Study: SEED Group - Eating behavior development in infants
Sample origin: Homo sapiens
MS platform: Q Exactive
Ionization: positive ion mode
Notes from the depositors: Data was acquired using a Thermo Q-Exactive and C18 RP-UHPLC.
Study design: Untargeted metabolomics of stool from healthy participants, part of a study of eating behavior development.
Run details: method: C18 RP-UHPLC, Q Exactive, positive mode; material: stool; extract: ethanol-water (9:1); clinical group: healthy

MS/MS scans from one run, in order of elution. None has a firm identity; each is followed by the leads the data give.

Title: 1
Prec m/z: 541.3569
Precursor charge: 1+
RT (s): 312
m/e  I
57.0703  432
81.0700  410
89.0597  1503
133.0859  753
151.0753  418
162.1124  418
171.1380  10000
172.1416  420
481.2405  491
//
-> [M+H]+ of C26H52O11; best candidate, uncertain: CCCCCCCC(=O)OCCOCCOCCOCCOCCOCCOCCOCCOCCO. Confidence 0.59.
Structure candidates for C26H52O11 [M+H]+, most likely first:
  CCCCCCCC(=O)OCCOCCOCCOCCOCCOCCOCCOCCOCCO 59%
  CCCCC(CC)C(=O)OCCOCCOCCOCCOCCOCCOCCOCCOCCO 4%
  other 37%
Peak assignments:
  171.1380 C10H19O2+
  151.0753 C9H11O2+
  89.0597 C4H9O2+
  81.0700 C6H9+
  57.0703 C4H9+

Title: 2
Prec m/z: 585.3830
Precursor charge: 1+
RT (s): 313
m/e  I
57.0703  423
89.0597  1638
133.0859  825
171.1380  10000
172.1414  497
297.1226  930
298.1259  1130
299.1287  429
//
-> [M+H]+ of C28H56O12; best candidate, uncertain: CCCCCCCC(=O)OCCOCCOCCOCCOCCOCCOCCOCCOCCOCCO. Confidence 0.53.
Structure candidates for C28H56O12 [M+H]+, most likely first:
  CCCCCCCC(=O)OCCOCCOCCOCCOCCOCCOCCOCCOCCOCCO 53%
  CCCCC(CC)C(=O)OCCOCCOCCOCCOCCOCCOCCOCCOCCOCCO 11%
  other 36%
Peak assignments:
  171.1380 C10H19O2+
  89.0597 C4H9O2+
  57.0703 C4H9+

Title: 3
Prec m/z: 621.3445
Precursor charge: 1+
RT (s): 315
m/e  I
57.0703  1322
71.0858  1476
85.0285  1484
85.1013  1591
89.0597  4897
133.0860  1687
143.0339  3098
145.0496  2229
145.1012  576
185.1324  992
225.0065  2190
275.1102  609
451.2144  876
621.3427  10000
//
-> Likely formula C28H54O13 ([M+Na]+, ion C28H54NaO13+). This scan alone may not settle the call. Confidence 0.85.
Structure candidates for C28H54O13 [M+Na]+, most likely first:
  CCCCCCCC(=O)OCCOCCOCCOCCOCCOCCOCCOCCOCCOCC(=O)O 39%
  CCCCC(CC)C(=O)OCCOCCOCCOCCOCCOCCOCCOCCOCCOCC(=O)O 6%
  other 55%
Peak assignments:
  621.3427 C28H54NaO13+ (precursor)
  451.2144 C18H36NaO11+ loss of C10H18O2
  275.1102 C10H20NaO7+
  185.1324 C14H17+
  145.1012 C11H13+
  145.0496 C6H9O4+
  143.0339 C6H7O4+
  89.0597 C4H9O2+
  85.1013 C6H13+
  85.0285 C4H5O2+
  71.0858 C5H11+
  57.0703 C4H9+

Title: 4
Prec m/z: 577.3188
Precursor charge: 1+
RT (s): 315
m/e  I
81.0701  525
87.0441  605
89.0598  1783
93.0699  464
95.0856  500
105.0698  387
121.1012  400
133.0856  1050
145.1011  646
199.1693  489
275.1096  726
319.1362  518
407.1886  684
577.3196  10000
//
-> Tentative composition C26H50NaO12+. This scan alone may not settle the call. Confidence 0.69.
Structure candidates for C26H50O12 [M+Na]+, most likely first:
  CCCCCCCC(=O)OCCOCCOCCOCCOCCOCCOCCOCCOCC(=O)O 21%
  CCCCC(CC)C(=O)OCCOCCOCCOCCOCCOCCOCCOCCOCC(=O)O 12%
  other 67%
Peak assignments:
  577.3196 C26H50NaO12+ (precursor)
  407.1886 C16H32NaO10+ loss of C10H18O2
  319.1362 C12H24NaO8+
  275.1096 C10H20NaO7+
  199.1693 C12H23O2+
  145.1011 C11H13+
  121.1012 C9H13+
  105.0698 C8H9+
  95.0856 C7H11+
  93.0699 C7H9+
  89.0598 C4H9O2+
  87.0441 C4H7O2+
  81.0701 C6H9+

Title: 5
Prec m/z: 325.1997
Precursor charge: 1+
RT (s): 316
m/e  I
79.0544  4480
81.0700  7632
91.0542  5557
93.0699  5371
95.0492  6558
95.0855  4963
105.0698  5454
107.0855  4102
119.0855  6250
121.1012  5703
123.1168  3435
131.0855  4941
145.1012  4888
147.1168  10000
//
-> Tentative composition C16H30NaO5+. This scan alone may not settle the call. Confidence 0.64.
Peak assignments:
  147.1168 C11H15+ loss of C5H15NaO5
  145.1012 C11H13+ loss of C5H17NaO5
  131.0855 C10H11+ loss of C6H19NaO5
  123.1168 C9H15+
  121.1012 C9H13+
  119.0855 C9H11+
  107.0855 C8H11+
  105.0698 C8H9+
  95.0855 C7H11+
  95.0492 C6H7O+
  93.0699 C7H9+
  91.0542 C7H7+
  81.0700 C6H9+
  79.0544 C6H7+

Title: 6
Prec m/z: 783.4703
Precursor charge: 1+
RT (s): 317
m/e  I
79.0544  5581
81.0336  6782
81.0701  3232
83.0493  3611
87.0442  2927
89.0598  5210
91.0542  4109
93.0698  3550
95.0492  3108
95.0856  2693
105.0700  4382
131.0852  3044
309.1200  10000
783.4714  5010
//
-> Tentative composition C36H72NaO16+. Another ion of the same compound would help confirm this. Confidence 0.81.
Peak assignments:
  783.4714 C36H72NaO16+ (precursor)
  131.0852 C10H11+
  105.0700 C8H9+
  95.0856 C7H11+
  95.0492 C6H7O+
  93.0698 C7H9+
  91.0542 C7H7+
  89.0598 C4H9O2+
  87.0442 C4H7O2+
  83.0493 C5H7O+
  81.0701 C6H9+
  81.0336 C5H5O+
  79.0544 C6H7+

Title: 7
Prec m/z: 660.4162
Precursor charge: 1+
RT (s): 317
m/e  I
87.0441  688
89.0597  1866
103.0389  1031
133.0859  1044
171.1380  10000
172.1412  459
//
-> [M+NH4]+ of C30H58O14, probably CCCCCCCC(=O)OCCOCCOCCOCCOCCOCCOCCOCCOCCOCCOCC(=O)O. Confidence 0.71.
Structure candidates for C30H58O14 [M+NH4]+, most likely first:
  CCCCCCCC(=O)OCCOCCOCCOCCOCCOCCOCCOCCOCCOCCOCC(=O)O 71%
  other 29%
Peak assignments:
  171.1380 C10H19O2+ (piece *CCOC(=O)CCCCCCC)
  103.0389 C4H7O3+ (piece *CCOCC(=O)O)
  89.0597 C4H9O2+
  87.0441 C4H7O2+

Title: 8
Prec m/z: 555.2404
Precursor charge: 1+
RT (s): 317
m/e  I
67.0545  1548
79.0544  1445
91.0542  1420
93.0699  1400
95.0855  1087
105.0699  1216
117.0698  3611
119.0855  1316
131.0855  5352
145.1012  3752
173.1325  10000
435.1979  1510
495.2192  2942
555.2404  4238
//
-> Likely formula C25H40O12 ([M+Na]+, ion C25H40NaO12+). Another ion of the same compound would help confirm this. Confidence 0.73.
Peak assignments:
  555.2404 C25H40NaO12+ (precursor)
  495.2192 C23H36NaO10+ loss of C2H4O2
  435.1979 C21H32NaO8+ loss of C4H8O4
  173.1325 C13H17+
  145.1012 C11H13+
  131.0855 C10H11+
  119.0855 C9H11+
  117.0698 C9H9+
  105.0699 C8H9+
  95.0855 C7H11+
  93.0699 C7H9+
  91.0542 C7H7+
  79.0544 C6H7+
  67.0545 C5H7+

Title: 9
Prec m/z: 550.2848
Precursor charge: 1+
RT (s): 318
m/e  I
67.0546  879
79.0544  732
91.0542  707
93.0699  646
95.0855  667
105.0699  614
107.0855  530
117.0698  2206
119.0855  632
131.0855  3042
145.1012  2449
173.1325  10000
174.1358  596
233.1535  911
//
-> Likely formula C25H40O12 ([M+NH4]+, ion C25H44NO12+). Confidence 0.79.
Peak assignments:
  233.1535 C15H21O2+
  173.1325 C13H17+
  145.1012 C11H13+
  131.0855 C10H11+
  119.0855 C9H11+
  117.0698 C9H9+
  107.0855 C8H11+
  105.0699 C8H9+
  95.0855 C7H11+
  93.0699 C7H9+
  91.0542 C7H7+
  79.0544 C6H7+
  67.0546 C5H7+

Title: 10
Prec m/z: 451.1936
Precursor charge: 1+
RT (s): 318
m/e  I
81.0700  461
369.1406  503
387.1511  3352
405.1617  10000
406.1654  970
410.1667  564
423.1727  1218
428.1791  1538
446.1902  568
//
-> Tentative composition C21H32NaO9+. Another ion of the same compound would help confirm this. Much of the strong signal is not assigned to this ion.

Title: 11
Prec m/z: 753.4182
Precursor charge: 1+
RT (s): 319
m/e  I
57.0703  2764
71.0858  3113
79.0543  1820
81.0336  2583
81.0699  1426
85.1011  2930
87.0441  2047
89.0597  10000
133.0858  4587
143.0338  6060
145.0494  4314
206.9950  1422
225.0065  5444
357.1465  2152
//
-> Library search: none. No formula scored well. Low-mass fragments fit 145.0494 C6H9O4+, 143.0338 C6H7O4+, 89.0597 C4H9O2+, 87.0441 C4H7O2+, 85.1011 C6H13+, 81.0699 C6H9+, 81.0336 C5H5O+, 79.0543 C6H7+, 71.0858 C5H11+, 57.0703 C4H9+.

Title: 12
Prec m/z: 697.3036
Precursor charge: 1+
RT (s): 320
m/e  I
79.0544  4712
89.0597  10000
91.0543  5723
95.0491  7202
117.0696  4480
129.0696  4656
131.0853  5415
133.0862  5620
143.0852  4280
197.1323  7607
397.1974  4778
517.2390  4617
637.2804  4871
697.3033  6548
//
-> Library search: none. Tentative formulas, best first: C27H54O18P+ 0.27; C29H49N2O17+ 0.13; C32H50NaO15+ 0.13. Precursor loses C6H12O6 to 517.2390. Low-mass fragments fit 143.0852 C11H11+, 131.0853 C10H11+, 129.0696 C10H9+, 117.0696 C9H9+, 95.0491 C6H7O+, 91.0543 C7H7+, 89.0597 C4H9O2+, 79.0544 C6H7+.

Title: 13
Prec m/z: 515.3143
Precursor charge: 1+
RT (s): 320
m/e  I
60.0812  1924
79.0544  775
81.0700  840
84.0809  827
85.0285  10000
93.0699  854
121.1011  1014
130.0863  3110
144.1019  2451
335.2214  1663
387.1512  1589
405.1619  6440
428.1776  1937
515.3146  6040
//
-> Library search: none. No formula scored well. Low-mass fragments fit 144.1019 C7H14NO2+, 130.0863 C6H12NO2+, 121.1011 C9H13+, 93.0699 C7H9+, 85.0285 C4H5O2+, 84.0809 C5H10N+, 81.0700 C6H9+, 79.0544 C6H7+, 60.0812 C3H10N+.

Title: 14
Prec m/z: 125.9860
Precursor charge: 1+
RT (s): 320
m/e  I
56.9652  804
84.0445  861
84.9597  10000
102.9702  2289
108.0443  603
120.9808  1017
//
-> Likely calcium adduct ion: CaC3H4NO2+. Confidence 0.65.

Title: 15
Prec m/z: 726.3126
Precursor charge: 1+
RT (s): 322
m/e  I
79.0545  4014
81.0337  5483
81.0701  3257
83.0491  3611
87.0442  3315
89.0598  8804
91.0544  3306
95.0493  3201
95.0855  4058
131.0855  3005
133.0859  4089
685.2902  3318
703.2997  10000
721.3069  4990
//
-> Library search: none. No formula scored well. Low-mass fragments fit 131.0855 C10H11+, 95.0855 C7H11+, 95.0493 C6H7O+, 91.0544 C7H7+, 89.0598 C4H9O2+, 87.0442 C4H7O2+, 83.0491 C5H7O+, 81.0701 C6H9+, 81.0337 C5H5O+, 79.0545 C6H7+.

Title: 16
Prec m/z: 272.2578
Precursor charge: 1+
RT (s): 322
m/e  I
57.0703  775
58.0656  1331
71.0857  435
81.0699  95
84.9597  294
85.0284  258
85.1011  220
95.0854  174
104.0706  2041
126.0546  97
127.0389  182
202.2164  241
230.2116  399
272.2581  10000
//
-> [M+H]+ of C16H33NO2; probably 2-(Dodecyldimethylammonio)acetate, CCCCCCCCCCCC[N+](C)(C)CC(=O)[O-] or a near isomer. Class: Carboxylic acids and derivatives. Confidence 0.80.
Structure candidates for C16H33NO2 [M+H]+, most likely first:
  2-(Dodecyldimethylammonio)acetate, CCCCCCCCCCCC[N+](C)(C)CC(=O)[O-] 80%
  other 20%
Peak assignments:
  272.2581 C16H34NO2+ (precursor)
  230.2116 C13H28NO2+ loss of C3H6
  202.2164 C12H28NO+ loss of C4H6O
  104.0706 C4H10NO2+ loss of C12H24
  95.0854 C7H11+ loss of C9H23NO2
  85.1011 C6H13+ loss of C10H21NO2
  85.0284 C4H5O2+ loss of C12H29N
  81.0699 C6H9+ loss of C10H25NO2
  71.0857 C5H11+
  58.0656 C3H8N+
  57.0703 C4H9+

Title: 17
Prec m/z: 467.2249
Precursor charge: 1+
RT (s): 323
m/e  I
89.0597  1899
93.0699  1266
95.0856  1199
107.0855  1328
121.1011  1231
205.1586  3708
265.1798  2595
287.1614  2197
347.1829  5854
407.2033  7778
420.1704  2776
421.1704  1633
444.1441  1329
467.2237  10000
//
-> Likely formula C22H36O9 ([M+Na]+, ion C22H36NaO9+). Confidence 0.88.
Peak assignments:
  467.2237 C22H36NaO9+ (precursor)
  407.2033 C20H32NaO7+ loss of C2H4O2
  347.1829 C18H28NaO5+ loss of C4H8O4
  287.1614 C16H24NaO3+ loss of C6H12O6
  265.1798 C16H25O3+
  205.1586 C14H21O+
  121.1011 C9H13+
  107.0855 C8H11+
  95.0856 C7H11+
  93.0699 C7H9+
  89.0597 C4H9O2+

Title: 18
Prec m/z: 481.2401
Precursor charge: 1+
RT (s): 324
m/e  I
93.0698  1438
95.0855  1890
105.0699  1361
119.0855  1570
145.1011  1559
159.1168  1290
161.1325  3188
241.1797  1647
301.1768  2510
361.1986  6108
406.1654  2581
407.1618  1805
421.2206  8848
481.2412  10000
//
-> Tentative composition C23H38NaO9+. Confidence 0.59.
Peak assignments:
  481.2412 C23H38NaO9+ (precursor)
  421.2206 C21H34NaO7+ loss of C2H4O2
  361.1986 C19H30NaO5+ loss of C4H8O4
  301.1768 C17H26NaO3+ loss of C6H12O6
  241.1797 C14H25O3+
  161.1325 C12H17+
  159.1168 C12H15+
  145.1011 C11H13+
  119.0855 C9H11+
  105.0699 C8H9+
  95.0855 C7H11+
  93.0698 C7H9+

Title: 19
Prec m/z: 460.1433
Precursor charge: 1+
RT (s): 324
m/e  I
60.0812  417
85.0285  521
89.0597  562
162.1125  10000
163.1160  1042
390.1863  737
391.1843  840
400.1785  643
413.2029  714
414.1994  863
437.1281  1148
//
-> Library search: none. Tentative formulas, best first: C19H26NO12+ 0.13. Low-mass fragments fit 162.1125 C7H16NO3+, 89.0597 C4H9O2+, 85.0285 C4H5O2+.

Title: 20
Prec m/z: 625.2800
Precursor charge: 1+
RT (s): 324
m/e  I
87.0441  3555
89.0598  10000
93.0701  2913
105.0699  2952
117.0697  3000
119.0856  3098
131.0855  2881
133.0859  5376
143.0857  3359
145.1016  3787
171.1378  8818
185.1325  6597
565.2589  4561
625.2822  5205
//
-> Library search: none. Tentative formulas, best first: C26H45N2O15+ 0.42; C38H41O8+ 0.15. Precursor loses C2H4O2 to 565.2589. Low-mass fragments fit 171.1378 C10H19O2+, 145.1016 C11H13+, 143.0857 C11H11+, 131.0855 C10H11+, 119.0856 C9H11+, 117.0697 C9H9+, 105.0699 C8H9+, 93.0701 C7H9+, 89.0598 C4H9O2+, 87.0441 C4H7O2+.

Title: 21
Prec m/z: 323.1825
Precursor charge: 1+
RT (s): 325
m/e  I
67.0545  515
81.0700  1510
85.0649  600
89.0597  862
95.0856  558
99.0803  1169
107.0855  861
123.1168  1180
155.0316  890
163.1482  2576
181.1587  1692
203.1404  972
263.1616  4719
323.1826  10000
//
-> Likely formula C16H28O5 ([M+Na]+, ion C16H28NaO5+). Confidence 0.76.
Peak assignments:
  323.1826 C16H28NaO5+ (precursor)
  263.1616 C14H24NaO3+ loss of C2H4O2
  203.1404 C12H20NaO+ loss of C4H8O4
  181.1587 C12H21O+ loss of C4H7NaO4
  163.1482 C12H19+ loss of C4H9NaO5
  155.0316 C5H8NaO4+ loss of C11H20O
  123.1168 C9H15+
  107.0855 C8H11+
  99.0803 C6H11O+
  95.0856 C7H11+
  89.0597 C4H9O2+
  85.0649 C5H9O+
  81.0700 C6H9+
  67.0545 C5H7+

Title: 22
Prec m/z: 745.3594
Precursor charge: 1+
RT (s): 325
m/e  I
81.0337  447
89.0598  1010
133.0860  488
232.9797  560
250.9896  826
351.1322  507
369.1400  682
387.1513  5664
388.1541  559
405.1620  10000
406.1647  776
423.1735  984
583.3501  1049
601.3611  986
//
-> Tentative composition C36H57O16+. This scan alone may not settle the call. Confidence 0.87.
Peak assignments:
  405.1620 C32H21+
  369.1400 C14H25O11+
  89.0598 C4H9O2+
  81.0337 C5H5O+

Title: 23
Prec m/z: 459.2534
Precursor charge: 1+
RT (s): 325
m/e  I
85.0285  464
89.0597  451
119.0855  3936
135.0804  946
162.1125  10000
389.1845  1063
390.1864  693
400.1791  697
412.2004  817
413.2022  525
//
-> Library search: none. No formula scored well. Low-mass fragments fit 162.1125 C7H16NO3+, 135.0804 C9H11O+, 119.0855 C9H11+.

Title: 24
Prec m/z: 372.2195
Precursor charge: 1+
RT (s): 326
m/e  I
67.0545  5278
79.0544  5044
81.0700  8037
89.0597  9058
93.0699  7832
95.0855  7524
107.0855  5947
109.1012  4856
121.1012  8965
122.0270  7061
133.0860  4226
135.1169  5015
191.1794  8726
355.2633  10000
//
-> Likely formula C19H33NO4S ([M+H]+, ion C19H34NO4S+). Confidence 0.94.
Structure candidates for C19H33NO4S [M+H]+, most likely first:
  CCCCCCCCCC=CC=CC(CC(=O)O)SCC(N)C(=O)O (in silico) 10%
  other 90%
Peak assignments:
  191.1794 C14H23+ loss of C5H11NO4S
  135.1169 C10H15+
  122.0270 C3H8NO2S+
  121.1012 C9H13+
  109.1012 C8H13+
  107.0855 C8H11+
  95.0855 C7H11+
  93.0699 C7H9+
  81.0700 C6H9+
  79.0544 C6H7+
  67.0545 C5H7+

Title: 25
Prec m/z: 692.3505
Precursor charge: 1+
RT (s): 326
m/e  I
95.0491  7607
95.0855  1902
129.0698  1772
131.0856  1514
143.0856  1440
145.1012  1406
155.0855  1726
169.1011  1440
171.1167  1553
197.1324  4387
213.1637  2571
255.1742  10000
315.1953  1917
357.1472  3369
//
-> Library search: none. Tentative formulas, best first: C32H54NO15+ 0.12. Low-mass fragments fit 171.1167 C13H15+, 169.1011 C13H13+, 155.0855 C12H11+, 145.1012 C11H13+, 143.0856 C11H11+, 131.0856 C10H11+, 129.0698 C10H9+, 95.0855 C7H11+, 95.0491 C6H7O+.

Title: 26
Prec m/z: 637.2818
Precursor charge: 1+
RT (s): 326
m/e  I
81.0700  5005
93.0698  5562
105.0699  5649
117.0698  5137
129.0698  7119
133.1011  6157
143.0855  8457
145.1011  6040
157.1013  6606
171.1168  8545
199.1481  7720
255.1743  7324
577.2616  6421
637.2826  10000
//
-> Tentative composition C30H46NaO13+. Confidence 0.56.
Peak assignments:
  637.2826 C30H46NaO13+ (precursor)
  577.2616 C28H42NaO11+ loss of C2H4O2
  255.1743 C18H23O+
  199.1481 C15H19+
  171.1168 C13H15+
  157.1013 C12H13+
  145.1011 C11H13+
  143.0855 C11H11+
  129.0698 C10H9+
  117.0698 C9H9+
  105.0699 C8H9+
  93.0698 C7H9+
  81.0700 C6H9+

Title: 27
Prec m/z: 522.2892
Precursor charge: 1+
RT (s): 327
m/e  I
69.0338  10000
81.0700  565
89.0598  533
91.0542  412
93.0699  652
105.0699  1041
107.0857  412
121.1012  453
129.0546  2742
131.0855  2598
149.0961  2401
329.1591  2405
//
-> Tentative composition C24H44NO11+. This scan alone may not settle the call. Confidence 0.66.
Peak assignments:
  329.1591 C16H25O7+ loss of C8H19NO4
  149.0961 C10H13O+
  131.0855 C10H11+
  129.0546 C6H9O3+
  121.1012 C9H13+
  107.0857 C8H11+
  105.0699 C8H9+
  93.0699 C7H9+
  91.0542 C7H7+
  89.0598 C4H9O2+
  81.0700 C6H9+
  69.0338 C4H5O+

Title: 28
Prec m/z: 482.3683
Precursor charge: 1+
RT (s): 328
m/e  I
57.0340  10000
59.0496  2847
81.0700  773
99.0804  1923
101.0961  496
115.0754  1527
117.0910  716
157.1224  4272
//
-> Likely formula C24H48O8 ([M+NH4]+, ion C24H52NO8+). Confidence 0.88.
Structure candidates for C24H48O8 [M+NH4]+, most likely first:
  C=CCOCC(C)OCC(C)OCC(C)OCC(C)OCC(C)OCC(C)OCC(C)O (in silico) 10%
  1,5,9,13,17,21,25,29-octaoxacyclodotriacontane, C1COCCCOCCCOCCCOCCCOCCCOCCCOCCCOC1 8%
  other 82%
Peak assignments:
  157.1224 C9H17O2+
  117.0910 C6H13O2+
  115.0754 C6H11O2+
  101.0961 C6H13O+
  99.0804 C6H11O+
  81.0700 C6H9+
  59.0496 C3H7O+
  57.0340 C3H5O+

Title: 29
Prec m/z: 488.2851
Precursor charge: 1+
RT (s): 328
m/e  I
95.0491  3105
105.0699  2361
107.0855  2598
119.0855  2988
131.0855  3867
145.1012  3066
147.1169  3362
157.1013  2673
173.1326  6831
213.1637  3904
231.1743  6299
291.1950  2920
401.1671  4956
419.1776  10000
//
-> Likely formula C24H38O9 ([M+NH4]+, ion C24H42NO9+). Confidence 0.97.
Peak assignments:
  291.1950 C18H27O3+ loss of C6H15NO6
  231.1743 C16H23O+
  213.1637 C16H21+
  173.1326 C13H17+
  157.1013 C12H13+
  147.1169 C11H15+
  145.1012 C11H13+
  131.0855 C10H11+
  119.0855 C9H11+
  107.0855 C8H11+
  105.0699 C8H9+
  95.0491 C6H7O+
